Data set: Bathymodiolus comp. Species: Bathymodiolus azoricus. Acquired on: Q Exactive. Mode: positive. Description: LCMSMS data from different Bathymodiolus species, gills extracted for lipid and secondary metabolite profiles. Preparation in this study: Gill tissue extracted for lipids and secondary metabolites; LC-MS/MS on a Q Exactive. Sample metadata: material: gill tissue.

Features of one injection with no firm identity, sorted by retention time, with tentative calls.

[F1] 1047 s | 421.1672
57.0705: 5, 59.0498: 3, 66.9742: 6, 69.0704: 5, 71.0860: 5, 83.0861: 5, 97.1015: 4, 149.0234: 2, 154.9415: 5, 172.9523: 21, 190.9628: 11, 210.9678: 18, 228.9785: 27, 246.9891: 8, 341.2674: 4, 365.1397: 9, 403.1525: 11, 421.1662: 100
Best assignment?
By mass alone: 97.1015 C7H13+, 83.0861 C6H11+, 71.0860 C5H11+, 69.0704 C5H9+, 59.0498 C3H7O+, 57.0705 C4H9+.

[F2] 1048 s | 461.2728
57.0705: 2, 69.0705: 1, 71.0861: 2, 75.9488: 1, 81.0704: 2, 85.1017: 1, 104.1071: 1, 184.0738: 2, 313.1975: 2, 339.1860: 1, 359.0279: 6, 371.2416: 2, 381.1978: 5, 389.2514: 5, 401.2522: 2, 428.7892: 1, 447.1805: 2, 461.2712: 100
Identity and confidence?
Reads as siloxane background ion. This scan alone may not settle the call. Estimated probability 0.93.

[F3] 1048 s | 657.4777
52.9501: 3, 57.0343: 14 <C3H5O+>, 57.0707: 9 <C4H9+>, 59.0499: 100 <C3H7O+>, 71.0862: 15 <C5H11+>, 73.0654: 4, 85.1019: 7 <C6H13+>, 89.0604: 22 <C4H9O2+>, 90.1213: 3, 101.0601: 14 <C5H9O2+>, 117.0913: 25 <C6H13O2+>, 133.0861: 4 <C6H13O3+>, 167.0726: 3, 169.0024: 3, 268.2639: 20, 301.0308: 3, 412.7934: 3, 607.9725: 4
Best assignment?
Tentatively PPG (11), CC(O)COC(C)COC(C)COC(C)COC(C)COC(C)COC(C)COC(C)COC(C)COC(C)COC(C)CO (C33H68O12, [M+H]+). Class: Organooxygen compounds. Estimated probability 0.68.
Possible structures for C33H68O12 [M+H]+ (probability): PPG (11), CC(O)COC(C)COC(C)COC(C)COC(C)COC(C)COC(C)COC(C)COC(C)COC(C)COC(C)CO, p=68%; something else, p=32%
